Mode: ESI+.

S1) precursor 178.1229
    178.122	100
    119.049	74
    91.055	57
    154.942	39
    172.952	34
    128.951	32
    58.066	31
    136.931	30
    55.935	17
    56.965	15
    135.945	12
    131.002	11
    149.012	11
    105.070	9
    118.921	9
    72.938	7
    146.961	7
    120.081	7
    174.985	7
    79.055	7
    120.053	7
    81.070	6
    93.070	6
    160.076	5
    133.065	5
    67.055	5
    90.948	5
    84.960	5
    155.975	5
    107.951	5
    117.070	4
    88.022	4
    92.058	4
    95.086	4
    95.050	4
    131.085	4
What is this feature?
C11H16NO+; most likely C11H15NO as [M+H]+. No structure assigned. tR 1.9 min.

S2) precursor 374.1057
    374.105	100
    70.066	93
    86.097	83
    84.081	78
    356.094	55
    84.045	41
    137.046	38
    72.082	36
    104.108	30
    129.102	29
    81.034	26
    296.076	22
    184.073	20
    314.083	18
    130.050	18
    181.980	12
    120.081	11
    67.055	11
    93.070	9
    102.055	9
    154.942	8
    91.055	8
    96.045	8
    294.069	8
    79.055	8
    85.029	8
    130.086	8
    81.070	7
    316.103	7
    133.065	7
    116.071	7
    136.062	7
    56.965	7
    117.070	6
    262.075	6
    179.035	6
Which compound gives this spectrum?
Fragments with one fitting formula: 130.050 C5H8NO3+, 120.081 C8H10N+, 117.070 C9H9+, 116.071 C5H10NO2+, 104.108 C5H14NO+, 102.055 C4H8NO2+, 96.045 C5H6NO+, 93.070 C7H9+, 91.055 C7H7+, 86.097 C5H12N+, 85.029 C4H5O2+, 84.081 C5H10N+, 84.045 C4H6NO+, 81.070 C6H9+, 81.034 C5H5O+, 79.055 C6H7+, 72.082 C4H10N+, 70.066 C4H8N+, 67.055 C5H7+. tR 1.9 min.

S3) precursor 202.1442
    156.138	100 C9H18NO+ loss of CH2O2
    85.029	62 C4H5O2+
    81.070	16 C6H9+
    202.144	13 C10H20NO3+ (precursor)
    157.142	9
    95.086	9 C7H11+
    178.969	9
    67.055	9 C5H7+
    112.112	8 C7H14N+ loss of C3H6O3
    60.081	7 C3H10N+
    84.045	6 C4H6NO+
    129.139	6
    145.050	6
    79.055	5 C6H7+
    109.065	5 C7H9O+ loss of C3H11NO2
    69.070	4 C5H9+
    60.045	4 C2H6NO+
    155.975	4
    110.061	4 C6H8NO+ loss of C4H12O2
    84.081	4 C5H10N+
    91.055	4 C7H7+
    128.144	4 C8H18N+ loss of C2H2O3
    55.055	4 C4H7+
What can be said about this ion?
Tentative composition C10H20NO3+. This spectrum alone may not be enough to confirm it. Confidence 0.69. tR 2.0 min.

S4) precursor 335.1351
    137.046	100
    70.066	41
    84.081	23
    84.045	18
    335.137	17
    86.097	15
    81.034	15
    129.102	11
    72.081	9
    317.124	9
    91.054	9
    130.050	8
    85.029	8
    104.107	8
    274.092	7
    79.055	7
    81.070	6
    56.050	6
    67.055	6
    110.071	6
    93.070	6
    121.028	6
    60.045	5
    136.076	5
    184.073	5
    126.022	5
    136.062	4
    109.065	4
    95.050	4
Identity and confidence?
Candidate ion formulas, none certain: C15H19N4O5+ 0.50. Top candidate: [M+H]+ of C15H18N4O5. Assuming C15H19N4O5+: peaks explained: 317.124 C15H17N4O4+, 136.076 C8H10NO+, 130.050 C5H8NO3+, 129.102 C6H13N2O+, 121.028 C7H5O2+, 110.071 C5H8N3+, 109.065 C7H9O+, 104.107 C5H14NO+, 95.050 C6H7O+, 93.070 C7H9+, 91.054 C7H7+, 86.097 C5H12N+, 85.029 C4H5O2+, 84.081 C5H10N+, 84.045 C4H6NO+, 81.070 C6H9+, 81.034 C5H5O+, 79.055 C6H7+, 72.081 C4H10N+, 70.066 C4H8N+, 67.055 C5H7+, 60.045 C2H6NO+, 56.050 C3H6N+. tR 2.0 min.

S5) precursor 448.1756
    123.081	100 C8H11O+
    70.066	88 C4H8N+
    179.048	85 C5H11N2O3S+
    76.022	81 C2H6NS+
    301.121	56 C13H21N2O4S+
    173.063	55 C8H13O2S+
    84.045	50 C4H6NO+
    84.081	41 C5H10N+
    162.022	40 C5H8NO3S+
    95.086	36 C7H11+
    145.061	33 C5H9N2O3+
    86.097	33 C5H12N+
    141.091	31 C8H13O2+
    373.142	30 C16H25N2O6S+ loss of C2H5NO2
    129.102	25 C6H13N2O+
    111.044	24 C6H7O2+
    104.107	24 C5H14NO+
    57.034	23 C3H5O+
    319.132	22 C13H23N2O5S+
    137.046	22 C4H9O5+
    136.062	21 C4H10NO4+
    116.017	20 C4H6NOS+
    81.034	20 C5H5O+
    184.074	19 C9H12O4+•
    72.081	17 C4H10N+
    233.059	17 C8H13N2O4S+
    130.050	16 C5H8NO3+
    110.072	15 C5H8N3+
    283.111	15 C13H19N2O3S+
    95.050	15 C6H7O+
    81.070	15 C6H9+
    67.055	14 C5H7+
    152.057	14 C4H10NO5+
    58.996	13 C2H3S+
    112.051	12
    83.050	11 C5H7O+
Annotation?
Tentative composition C18H30N3O8S+. Confidence 0.53. tR 2.0 min.

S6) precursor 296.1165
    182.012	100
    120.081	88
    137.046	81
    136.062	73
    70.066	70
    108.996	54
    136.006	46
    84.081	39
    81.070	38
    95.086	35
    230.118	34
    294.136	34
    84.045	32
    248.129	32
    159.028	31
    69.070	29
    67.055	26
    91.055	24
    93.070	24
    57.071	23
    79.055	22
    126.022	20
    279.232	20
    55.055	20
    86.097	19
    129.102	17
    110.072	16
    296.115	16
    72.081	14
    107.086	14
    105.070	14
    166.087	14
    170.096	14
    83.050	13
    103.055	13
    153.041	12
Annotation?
Fragments with one fitting formula: 170.096 C12H12N+, 120.081 C8H10N+, 110.072 C5H8N3+, 107.086 C8H11+, 105.070 C8H9+, 103.055 C8H7+, 95.086 C7H11+, 93.070 C7H9+, 91.055 C7H7+, 86.097 C5H12N+, 84.081 C5H10N+, 84.045 C4H6NO+, 83.050 C5H7O+, 81.070 C6H9+, 79.055 C6H7+, 72.081 C4H10N+, 70.066 C4H8N+, 69.070 C5H9+, 67.055 C5H7+, 57.071 C4H9+, 55.055 C4H7+. tR 2.0 min.

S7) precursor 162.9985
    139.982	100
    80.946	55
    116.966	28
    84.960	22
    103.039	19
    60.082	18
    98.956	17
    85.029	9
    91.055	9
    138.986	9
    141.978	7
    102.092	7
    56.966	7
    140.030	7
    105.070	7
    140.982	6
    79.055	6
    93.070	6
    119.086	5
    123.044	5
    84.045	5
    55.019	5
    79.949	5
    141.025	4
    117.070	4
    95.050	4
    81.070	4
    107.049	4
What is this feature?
Reads as inorganic or metal-containing ion. Confidence 0.80. tR 2.0 min.

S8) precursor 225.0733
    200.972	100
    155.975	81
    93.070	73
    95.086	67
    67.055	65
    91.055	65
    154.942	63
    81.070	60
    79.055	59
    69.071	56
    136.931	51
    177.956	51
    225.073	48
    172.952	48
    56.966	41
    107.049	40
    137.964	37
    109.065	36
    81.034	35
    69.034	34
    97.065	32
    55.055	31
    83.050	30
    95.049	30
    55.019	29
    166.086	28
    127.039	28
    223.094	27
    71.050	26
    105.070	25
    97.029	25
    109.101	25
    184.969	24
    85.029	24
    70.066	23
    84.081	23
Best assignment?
Fragments with one fitting formula: 127.039 C6H7O3+, 109.065 C7H9O+, 97.065 C6H9O+, 97.029 C5H5O2+, 95.086 C7H11+, 95.049 C6H7O+, 93.070 C7H9+, 85.029 C4H5O2+, 83.050 C5H7O+, 81.070 C6H9+, 81.034 C5H5O+, 79.055 C6H7+, 71.050 C4H7O+, 70.066 C4H8N+, 69.071 C5H9+, 69.034 C4H5O+, 67.055 C5H7+, 55.055 C4H7+, 55.019 C3H3O+. tR 2.0 min.

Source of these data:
Sample origin: Mus musculus
Instrument: Q Exactive
Preparation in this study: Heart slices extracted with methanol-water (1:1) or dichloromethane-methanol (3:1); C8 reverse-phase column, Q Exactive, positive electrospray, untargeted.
Sample metadata: material: heart slices; method: C8 column, positive mode, Q Exactive; extract: aqueous only, no organic extraction; latitude and longitude as deposited: 35.19 N, 97.44 W
Study: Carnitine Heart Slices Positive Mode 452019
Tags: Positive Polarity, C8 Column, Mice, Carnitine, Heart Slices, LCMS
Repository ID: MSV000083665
